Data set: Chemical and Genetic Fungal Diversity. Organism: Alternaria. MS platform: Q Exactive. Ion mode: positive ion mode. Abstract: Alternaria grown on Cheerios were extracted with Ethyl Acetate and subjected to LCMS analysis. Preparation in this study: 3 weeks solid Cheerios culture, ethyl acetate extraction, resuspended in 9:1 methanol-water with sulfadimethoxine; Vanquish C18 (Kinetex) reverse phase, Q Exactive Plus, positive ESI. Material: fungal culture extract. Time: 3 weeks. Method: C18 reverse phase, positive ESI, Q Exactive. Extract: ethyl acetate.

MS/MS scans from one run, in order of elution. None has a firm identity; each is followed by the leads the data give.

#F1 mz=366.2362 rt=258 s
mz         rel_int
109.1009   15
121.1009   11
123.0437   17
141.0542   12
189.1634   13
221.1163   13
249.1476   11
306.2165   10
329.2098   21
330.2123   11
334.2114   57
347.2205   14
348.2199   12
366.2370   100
Neutral losses: C2H4O2 to 306.2165. Low-mass fragments fit 141.0542 C7H9O3+, 123.0437 C7H7O2+, 121.1009 C9H13+, 109.1009 C8H13+.

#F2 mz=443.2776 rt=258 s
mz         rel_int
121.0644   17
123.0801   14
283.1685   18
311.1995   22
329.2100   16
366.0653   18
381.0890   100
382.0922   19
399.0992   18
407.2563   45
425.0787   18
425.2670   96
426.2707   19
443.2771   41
Ion C27H39O5+, likely [M+H]+ of C27H38O5; structure open. Estimated probability 0.71.
Peak assignments: m/z 121.0644 C8H9O+; m/z 123.0801 C8H11O+; m/z 283.1685 C19H23O2+ (C8H16O3 lost); m/z 311.1995 C21H27O2+ (C6H12O3 lost); m/z 329.2100 C21H29O3+ (C6H10O2 lost); m/z 407.2563 C27H35O3+ (2 H2O lost); m/z 425.2670 C27H37O4+ (H2O lost); m/z 443.2771 C27H39O5+ precursor

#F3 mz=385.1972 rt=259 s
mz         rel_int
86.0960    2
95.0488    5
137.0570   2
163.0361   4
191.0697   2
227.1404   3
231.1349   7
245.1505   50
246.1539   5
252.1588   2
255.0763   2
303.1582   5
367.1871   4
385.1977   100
Ion C21H30NaO5+, likely [M+Na]+ of C21H30O5; structure open. Estimated probability 0.79.
Peak assignments: m/z 95.0488 C6H7O+; m/z 137.0570 C6H10NaO2+; m/z 163.0361 C7H8NaO3+; m/z 227.1404 C14H20NaO+ (C7H10O4 lost); m/z 231.1349 C13H20NaO2+ (C8H10O3 lost); m/z 245.1505 C14H22NaO2+ (C7H8O3 lost); m/z 303.1582 C18H23O4+ (C3H7NaO lost); m/z 367.1871 C21H28NaO4+ (H2O lost); m/z 385.1977 C21H30NaO5+ precursor

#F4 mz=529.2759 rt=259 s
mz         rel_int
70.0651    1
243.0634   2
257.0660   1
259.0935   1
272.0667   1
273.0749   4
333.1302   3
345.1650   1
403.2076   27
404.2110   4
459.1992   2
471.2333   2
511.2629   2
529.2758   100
Best ion formula, uncertain: C28H42NaO8+. Estimated probability 0.72.
Peak assignments: m/z 273.0749 C15H13O5+; m/z 333.1302 C16H22NaO6+ (C12H20O2 lost); m/z 403.2076 C21H32NaO6+ (C7H10O2 lost); m/z 459.1992 C23H32NaO8+ (C5H10 lost); m/z 471.2333 C25H36NaO7+ (C3H6O lost); m/z 529.2758 C28H42NaO8+ precursor

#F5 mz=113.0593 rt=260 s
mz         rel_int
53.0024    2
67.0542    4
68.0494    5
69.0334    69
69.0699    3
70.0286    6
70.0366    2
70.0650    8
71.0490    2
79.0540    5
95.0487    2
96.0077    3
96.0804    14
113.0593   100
Low-mass fragments fit 79.0540 C6H7+, 70.0286 C3H4NO+, 69.0334 C4H5O+, 68.0494 C4H6N+, 67.0542 C5H7+.

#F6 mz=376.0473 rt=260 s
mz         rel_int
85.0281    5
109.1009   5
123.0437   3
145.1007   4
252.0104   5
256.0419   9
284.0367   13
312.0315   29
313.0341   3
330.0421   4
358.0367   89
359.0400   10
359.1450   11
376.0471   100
Ion C17H14NO7S+, likely [M+H]+ of C17H13NO7S; structure open. Estimated probability 0.78.
Peak assignments: m/z 85.0281 C4H5O2+; m/z 256.0419 C14H10NO2S+ (C3H4O5 lost); m/z 284.0367 C15H10NO3S+ (C2H4O4 lost); m/z 312.0315 C16H10NO4S+ (CH2O2 + H2O lost); m/z 330.0421 C16H12NO5S+ (CH2O2 lost); m/z 358.0367 C17H12NO6S+ (H2O lost); m/z 376.0471 C17H14NO7S+ precursor

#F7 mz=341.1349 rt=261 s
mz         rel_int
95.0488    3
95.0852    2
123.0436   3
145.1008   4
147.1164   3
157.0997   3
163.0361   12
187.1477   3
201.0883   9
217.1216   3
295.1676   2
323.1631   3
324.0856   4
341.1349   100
Low-mass fragments fit 147.1164 C11H15+, 145.1008 C11H13+, 123.0436 C7H7O2+, 95.0852 C7H11+, 95.0488 C6H7O+.

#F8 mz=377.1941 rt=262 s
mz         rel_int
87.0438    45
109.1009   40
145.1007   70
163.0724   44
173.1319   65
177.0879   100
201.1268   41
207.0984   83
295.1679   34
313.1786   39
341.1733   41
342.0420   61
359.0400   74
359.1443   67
Best ion formula, uncertain: C21H29O6+. Estimated probability 0.67.
Peak assignments: m/z 87.0438 C4H7O2+; m/z 109.1009 C8H13+; m/z 145.1007 C11H13+; m/z 173.1319 C13H17+; m/z 201.1268 C14H17O+ (C7H12O5 lost); m/z 295.1679 C20H23O2+ (CH6O4 lost); m/z 313.1786 C20H25O3+ (CH2O2 + H2O lost); m/z 341.1733 C21H25O4+ (2 H2O lost)

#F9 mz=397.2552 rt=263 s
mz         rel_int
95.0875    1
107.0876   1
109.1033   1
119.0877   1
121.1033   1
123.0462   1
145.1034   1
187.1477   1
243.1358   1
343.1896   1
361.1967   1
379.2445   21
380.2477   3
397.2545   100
Ion C20H38NaO6+, likely [M+Na]+ of C20H38O6; structure open. This scan alone may not settle the call. Estimated probability 0.86.
Peak assignments: m/z 379.2445 C20H36NaO5+ (H2O lost); m/z 397.2545 C20H38NaO6+ precursor

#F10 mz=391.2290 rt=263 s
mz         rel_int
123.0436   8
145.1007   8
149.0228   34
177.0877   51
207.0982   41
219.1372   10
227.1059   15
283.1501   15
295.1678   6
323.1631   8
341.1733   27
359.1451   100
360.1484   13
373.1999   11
Best ion formula, uncertain: C15H31N6O6+.

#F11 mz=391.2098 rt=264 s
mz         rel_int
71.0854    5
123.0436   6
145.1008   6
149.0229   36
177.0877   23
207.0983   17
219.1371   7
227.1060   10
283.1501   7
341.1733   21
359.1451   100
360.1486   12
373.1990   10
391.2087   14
Reads as calcium adduct ion (CaC16H35N2O6+). Estimated probability 0.51.

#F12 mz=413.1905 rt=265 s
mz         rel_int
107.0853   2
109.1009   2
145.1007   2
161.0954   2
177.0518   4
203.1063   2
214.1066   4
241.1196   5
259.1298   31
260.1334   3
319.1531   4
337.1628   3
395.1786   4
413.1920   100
Best ion formula, uncertain: C22H30NaO6+. This scan alone may not settle the call. Estimated probability 0.67.
Peak assignments: m/z 107.0853 C8H11+; m/z 109.1009 C8H13+; m/z 145.1007 C11H13+; m/z 161.0954 C11H13O+; m/z 177.0518 C8H10NaO3+; m/z 203.1063 C13H15O2+; m/z 241.1196 C14H18NaO2+ (C8H12O4 lost); m/z 259.1298 C14H20NaO3+ (C8H10O3 lost); m/z 319.1531 C18H23O5+ (C4H7NaO lost); m/z 337.1628 C18H25O6+ (C4H5Na lost); m/z 413.1920 C22H30NaO6+ precursor

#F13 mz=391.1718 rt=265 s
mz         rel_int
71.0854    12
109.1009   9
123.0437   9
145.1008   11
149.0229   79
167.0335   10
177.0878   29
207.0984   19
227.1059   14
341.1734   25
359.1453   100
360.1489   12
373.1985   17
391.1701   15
Ion C19H28NaO7+, likely [M+Na]+ of C19H28O7; structure open. Estimated probability 0.89.
Peak assignments: m/z 71.0854 C5H11+; m/z 109.1009 C8H13+; m/z 123.0437 C7H7O2+; m/z 145.1008 C11H13+; m/z 149.0229 C8H5O3+; m/z 167.0335 C8H7O4+; m/z 177.0878 C9H14NaO2+; m/z 207.0984 C10H16NaO3+ (C9H12O4 lost); m/z 359.1453 C18H24NaO6+ (CH4O lost); m/z 391.1701 C19H28NaO7+ precursor

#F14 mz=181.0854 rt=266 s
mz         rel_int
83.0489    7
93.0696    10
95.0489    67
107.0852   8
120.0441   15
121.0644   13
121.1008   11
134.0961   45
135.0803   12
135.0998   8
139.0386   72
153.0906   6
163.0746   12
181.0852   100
Ion C10H13O3+, likely [M+H]+ of C10H12O3; structure open. Estimated probability 0.77.
Peak assignments: m/z 83.0489 C5H7O+ (C5H6O2 lost); m/z 93.0696 C7H9+ (C3H4O3 lost); m/z 95.0489 C6H7O+ (C4H6O2 lost); m/z 107.0852 C8H11+ (C2H2O3 lost); m/z 121.0644 C8H9O+ (C2H4O2 lost); m/z 135.0803 C9H11O+ (CH2O2 lost); m/z 139.0386 C7H7O3+ (C3H6 lost); m/z 153.0906 C9H13O2+ (CO lost); m/z 163.0746 C10H11O2+ (H2O lost); m/z 181.0852 C10H13O3+ precursor

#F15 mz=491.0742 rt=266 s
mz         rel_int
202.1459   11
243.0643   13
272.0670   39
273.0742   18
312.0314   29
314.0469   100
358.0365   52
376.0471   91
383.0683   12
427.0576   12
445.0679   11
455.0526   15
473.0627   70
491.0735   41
Neutral losses: H2O to 473.0627, 2 H2O to 455.0526, CH2O2 to 445.0679, CH2O2 + H2O to 427.0576. Tentative formulas, best first: C21H19N2O10S+ 0.48.

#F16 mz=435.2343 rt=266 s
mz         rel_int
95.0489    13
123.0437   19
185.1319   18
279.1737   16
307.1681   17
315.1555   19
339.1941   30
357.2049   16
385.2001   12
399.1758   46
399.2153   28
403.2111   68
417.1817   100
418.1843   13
Low-mass fragments fit 123.0437 C7H7O2+, 95.0489 C6H7O+.

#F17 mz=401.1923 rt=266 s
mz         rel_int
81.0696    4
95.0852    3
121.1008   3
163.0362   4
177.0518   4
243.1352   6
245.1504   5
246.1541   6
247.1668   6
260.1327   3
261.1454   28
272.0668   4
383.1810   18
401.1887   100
Neutral losses: H2O to 383.1810. Low-mass fragments fit 121.1008 C9H13+, 95.0852 C7H11+, 81.0696 C6H9+. Tentative formulas, best first: C21H30NaO6+ 0.28.

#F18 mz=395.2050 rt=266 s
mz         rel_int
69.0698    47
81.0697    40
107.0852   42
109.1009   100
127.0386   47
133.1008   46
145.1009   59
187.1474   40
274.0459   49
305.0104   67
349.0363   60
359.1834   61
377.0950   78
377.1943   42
Ion C21H31O7+, likely [M+H]+ of C21H30O7; structure open. Estimated probability 0.81.
Peak assignments: m/z 69.0698 C5H9+; m/z 81.0697 C6H9+; m/z 107.0852 C8H11+; m/z 109.1009 C8H13+; m/z 127.0386 C6H7O3+; m/z 133.1008 C10H13+; m/z 145.1009 C11H13+; m/z 187.1474 C14H19+; m/z 359.1834 C21H27O5+ (2 H2O lost); m/z 377.1943 C21H29O6+ (H2O lost)

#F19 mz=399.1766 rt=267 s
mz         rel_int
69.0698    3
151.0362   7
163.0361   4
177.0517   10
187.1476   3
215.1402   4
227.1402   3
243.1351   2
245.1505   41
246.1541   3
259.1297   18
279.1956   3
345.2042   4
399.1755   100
Low-mass fragments fit 69.0698 C5H9+. Tentative formulas, best first: C21H28NaO6+ 0.16.

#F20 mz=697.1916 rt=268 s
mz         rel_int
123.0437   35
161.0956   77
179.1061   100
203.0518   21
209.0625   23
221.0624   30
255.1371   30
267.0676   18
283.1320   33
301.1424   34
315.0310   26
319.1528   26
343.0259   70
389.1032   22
Low-mass fragments fit 123.0437 C7H7O2+. Tentative formulas, best first: C29H38NaO18+ 0.13.

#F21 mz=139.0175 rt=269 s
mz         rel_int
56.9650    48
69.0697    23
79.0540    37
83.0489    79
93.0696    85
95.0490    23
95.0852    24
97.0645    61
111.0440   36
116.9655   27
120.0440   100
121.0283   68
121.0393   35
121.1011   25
Reads as calcium adduct ion (CaC4H7N2O+). This scan alone may not settle the call. Estimated probability 0.77.

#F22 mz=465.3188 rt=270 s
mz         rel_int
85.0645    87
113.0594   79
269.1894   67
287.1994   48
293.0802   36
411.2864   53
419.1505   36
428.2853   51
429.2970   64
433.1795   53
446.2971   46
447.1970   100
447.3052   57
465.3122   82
Best ion formula, uncertain: C27H45O6+. This scan alone may not settle the call.

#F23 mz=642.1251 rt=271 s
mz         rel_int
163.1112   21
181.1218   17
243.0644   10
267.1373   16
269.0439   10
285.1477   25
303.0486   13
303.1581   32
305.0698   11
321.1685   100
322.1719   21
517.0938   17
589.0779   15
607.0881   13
Best ion formula, uncertain: C30H28NO13S+. Another ion of the same compound would help confirm this.

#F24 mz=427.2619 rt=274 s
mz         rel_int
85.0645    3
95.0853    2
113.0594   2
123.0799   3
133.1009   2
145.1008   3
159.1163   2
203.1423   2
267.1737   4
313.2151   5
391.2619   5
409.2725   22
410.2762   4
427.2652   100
Low-mass fragments fit 159.1163 C12H15+, 145.1008 C11H13+, 133.1009 C10H13+, 123.0799 C8H11O+, 113.0594 C6H9O2+, 95.0853 C7H11+, 85.0645 C5H9O+.

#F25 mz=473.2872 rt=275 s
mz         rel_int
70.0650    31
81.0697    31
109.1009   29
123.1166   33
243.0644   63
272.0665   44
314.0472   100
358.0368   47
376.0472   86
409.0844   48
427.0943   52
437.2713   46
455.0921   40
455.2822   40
Low-mass fragments fit 123.1166 C9H15+, 109.1009 C8H13+, 81.0697 C6H9+, 70.0650 C4H8N+.

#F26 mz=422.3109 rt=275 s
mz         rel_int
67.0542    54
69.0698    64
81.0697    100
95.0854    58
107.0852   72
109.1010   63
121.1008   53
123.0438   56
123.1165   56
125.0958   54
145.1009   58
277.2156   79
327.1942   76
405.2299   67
Probably MG 18:1;O3, C21H40O7, as [M+NH4]+. This scan alone may not settle the call. Estimated probability 0.74.
Peak assignments: m/z 67.0542 C5H7+; m/z 69.0698 C5H9+; m/z 81.0697 C6H9+; m/z 95.0854 C7H11+; m/z 107.0852 C8H11+; m/z 109.1010 C8H13+; m/z 121.1008 C9H13+; m/z 123.0438 C7H7O2+; m/z 123.1165 C9H15+; m/z 125.0958 C8H13O+; m/z 145.1009 C11H13+; m/z 277.2156 C18H29O2+ (C3H15NO5 lost)

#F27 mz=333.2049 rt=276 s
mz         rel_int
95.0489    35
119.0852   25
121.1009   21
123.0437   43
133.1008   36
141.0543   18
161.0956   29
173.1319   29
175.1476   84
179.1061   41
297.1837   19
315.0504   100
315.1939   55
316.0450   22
Ion C20H29O4+, likely [M+H]+ of C20H28O4; structure open. Estimated probability 0.92.
Peak assignments: m/z 95.0489 C6H7O+; m/z 119.0852 C9H11+; m/z 121.1009 C9H13+; m/z 123.0437 C7H7O2+; m/z 133.1008 C10H13+; m/z 141.0543 C7H9O3+ (C13H20O lost); m/z 161.0956 C11H13O+ (C9H16O3 lost); m/z 173.1319 C13H17+ (C7H12O4 lost); m/z 175.1476 C13H19+ (C7H10O4 lost); m/z 179.1061 C11H15O2+ (C9H14O2 lost); m/z 297.1837 C20H25O2+ (2 H2O lost); m/z 315.1939 C20H27O3+ (H2O lost)

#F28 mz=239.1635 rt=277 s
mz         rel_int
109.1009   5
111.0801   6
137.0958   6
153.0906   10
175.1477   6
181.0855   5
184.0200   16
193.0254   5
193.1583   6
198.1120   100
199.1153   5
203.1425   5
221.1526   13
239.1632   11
Best ion formula, uncertain: C14H23O3+. Some main peaks are unassigned, so the spectrum may be mixed.

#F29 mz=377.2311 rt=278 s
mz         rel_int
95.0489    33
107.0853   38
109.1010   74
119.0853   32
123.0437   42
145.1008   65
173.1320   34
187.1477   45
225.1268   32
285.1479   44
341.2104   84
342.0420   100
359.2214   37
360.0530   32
Ion C22H33O5+, likely [M+H]+ of C22H32O5; structure open. Estimated probability 0.82.
Peak assignments: m/z 95.0489 C6H7O+; m/z 107.0853 C8H11+; m/z 109.1010 C8H13+; m/z 119.0853 C9H11+; m/z 123.0437 C7H7O2+; m/z 145.1008 C11H13+; m/z 173.1320 C13H17+; m/z 187.1477 C14H19+ (C8H14O5 lost); m/z 341.2104 C22H29O3+ (2 H2O lost); m/z 359.2214 C22H31O4+ (H2O lost)
